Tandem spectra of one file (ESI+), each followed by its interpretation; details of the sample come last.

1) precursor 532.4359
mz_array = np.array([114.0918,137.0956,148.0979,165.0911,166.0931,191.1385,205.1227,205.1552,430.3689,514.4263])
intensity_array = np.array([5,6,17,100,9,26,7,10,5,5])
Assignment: Ion formula probably C33H58NO4+. Confidence 0.58. Retention 10.1 min.
Peak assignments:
- 114.0918 C6H12NO+
- 137.0956 C9H13O+
- 148.0979 C6H14NO3+
- 165.0911 C10H13O2+
- 205.1227 C13H17O2+
- 430.3689 C28H48NO2+
- 514.4263 C33H56NO3+

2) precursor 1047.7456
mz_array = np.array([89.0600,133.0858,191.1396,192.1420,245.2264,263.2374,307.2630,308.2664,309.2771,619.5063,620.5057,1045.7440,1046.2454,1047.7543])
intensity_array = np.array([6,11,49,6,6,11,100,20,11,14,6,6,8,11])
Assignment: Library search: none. No confident formula. Small ions: 133.0858 C6H13O3+, 89.0600 C4H9O2+. Retention 10.1 min.

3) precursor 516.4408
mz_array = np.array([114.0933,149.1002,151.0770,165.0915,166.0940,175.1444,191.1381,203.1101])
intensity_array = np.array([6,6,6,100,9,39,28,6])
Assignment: Composition C33H58NO3+; not identified further. A better scan would help confirm this. Confidence 0.93. Retention 10.1 min.
Peak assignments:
- 165.0915 C10H13O2+

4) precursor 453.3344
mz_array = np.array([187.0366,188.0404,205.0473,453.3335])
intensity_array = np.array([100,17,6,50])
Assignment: Ion formula probably C28H46NaO3+. Confidence 0.58. Retention 10.3 min.
Chance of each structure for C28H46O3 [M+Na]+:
- Cc1c(O)cc2c(c1C=O)OC(C)(CCCC(C)CCCC(C)CCCC(C)C)CC2 (11%)
- Cc1cc(O)c(C=O)c2c1OC(C)(CCCC(C)CCCC(C)CCCC(C)C)CC2 (10%)
- CC(=O)c1c(O)ccc2c1OC(C)(CCCC(C)CCCC(C)CCCC(C)C)CC2 (6%)
- CC(=O)c1cc2c(cc1O)OC(C)(CCCC(C)CCCC(C)CCCC(C)C)CC2 (4%)
- none of these (69%)
Peak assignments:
- 187.0366 C9H8NaO3+
- 453.3335 precursor

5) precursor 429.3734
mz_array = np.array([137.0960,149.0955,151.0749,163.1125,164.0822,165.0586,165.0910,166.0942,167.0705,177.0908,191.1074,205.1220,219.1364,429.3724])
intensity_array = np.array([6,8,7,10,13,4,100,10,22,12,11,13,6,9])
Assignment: Ion formula probably C29H49O2+. Confidence 0.58. Retention 10.3 min.
Chance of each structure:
- Cc1c(C)c2c(c(C)c1O)C=CC(C)(CCCC(C)CCCC(C)CCCC(C)C)O2 as [M+H]+ (30%)
- Tocopherylquinone, CC1=C(C)C(=O)C(CCC(C)(O)CCCC(C)CCCC(C)CCCC(C)C)=C(C)C1=O as [M+H-H2O]+ (7%)
- none of these (63%)
Peak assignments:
- 137.0960 C9H13O+
- 149.0955 C10H13O+
- 151.0749 C9H11O2+
- 163.1125 C11H15O+
- 165.0910 C10H13O2+
- 177.0908 C11H13O2+
- 191.1074 C12H15O2+
- 205.1220 C13H17O2+
- 429.3724 precursor

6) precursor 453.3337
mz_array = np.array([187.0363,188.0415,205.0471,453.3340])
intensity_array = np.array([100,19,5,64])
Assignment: Ion formula probably C28H46NaO3+. Confidence 0.58. Retention 10.3 min.
Chance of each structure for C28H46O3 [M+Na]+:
- Cc1c(O)cc2c(c1C=O)OC(C)(CCCC(C)CCCC(C)CCCC(C)C)CC2 (11%)
- Cc1cc(O)c(C=O)c2c1OC(C)(CCCC(C)CCCC(C)CCCC(C)C)CC2 (10%)
- CC(=O)c1c(O)ccc2c1OC(C)(CCCC(C)CCCC(C)CCCC(C)C)CC2 (6%)
- CC(=O)c1cc2c(cc1O)OC(C)(CCCC(C)CCCC(C)CCCC(C)C)CC2 (4%)
- none of these (69%)
Peak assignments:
- 187.0363 C9H8NaO3+
- 453.3340 precursor

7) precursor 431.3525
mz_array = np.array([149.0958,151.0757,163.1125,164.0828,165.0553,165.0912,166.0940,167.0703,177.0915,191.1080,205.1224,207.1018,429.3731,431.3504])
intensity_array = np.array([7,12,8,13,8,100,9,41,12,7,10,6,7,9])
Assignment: Ion formula probably C28H47O3+. A better scan would help confirm this. Confidence 0.66. Retention 10.4 min.
Chance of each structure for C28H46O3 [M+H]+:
- CC1=C(C)C2=C(CCC(C)(CCCC(C)CCCC(C)CCCC(C)C)O2)C(=O)C1=O (7%)
- CC(=CCC1=C(O)C(C)=C(C)C(=O)C1=O)CCCC(C)CCCC(C)CCCC(C)C (4%)
- Cc1c(O)cc2c(c1C)OC(C)(CCCC(C)CCCC(C)CCCC(C)C)CC2=O (3%)
- none of these (86%)
Peak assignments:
- 149.0958 C10H13O+
- 151.0757 C9H11O2+
- 163.1125 C11H15O+
- 164.0828 C10H12O2+•
- 165.0553 C9H9O3+
- 165.0912 C10H13O2+
- 167.0703 C9H11O3+
- 177.0915 C11H13O2+
- 191.1080 C12H15O2+
- 205.1224 C13H17O2+
- 207.1018 C12H15O3+
- 431.3504 precursor

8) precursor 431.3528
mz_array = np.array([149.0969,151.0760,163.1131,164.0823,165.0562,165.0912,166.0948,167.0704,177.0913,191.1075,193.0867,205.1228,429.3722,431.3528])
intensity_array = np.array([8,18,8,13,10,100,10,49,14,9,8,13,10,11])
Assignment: Ion formula probably C28H47O3+. A better scan would help confirm this. Confidence 0.67. Retention 10.4 min.
Chance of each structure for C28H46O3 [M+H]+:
- CC1=C(C)C2=C(CCC(C)(CCCC(C)CCCC(C)CCCC(C)C)O2)C(=O)C1=O (7%)
- CC(=CCC1=C(O)C(C)=C(C)C(=O)C1=O)CCCC(C)CCCC(C)CCCC(C)C (4%)
- Cc1c(O)cc2c(c1C)OC(C)(CCCC(C)CCCC(C)CCCC(C)C)CC2=O (3%)
- none of these (86%)
Peak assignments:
- 149.0969 C10H13O+
- 151.0760 C9H11O2+
- 165.0912 C10H13O2+
- 167.0704 C9H11O3+
- 177.0913 C11H13O2+
- 191.1075 C12H15O2+
- 193.0867 C11H13O3+
- 205.1228 C13H17O2+
- 431.3528 precursor

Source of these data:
Source given for the study: food metagenome
MS platform: maXis
This injection: food category: food_source_plant; material: Juice_with_coconut; extract: ethanol-water (9:1); method: C18 reverse phase UHPLC, ESI positive, Bruker maXis impact HD; setting: liquid
Study: GFOP - Food - Beverage - Data set 1
Keywords: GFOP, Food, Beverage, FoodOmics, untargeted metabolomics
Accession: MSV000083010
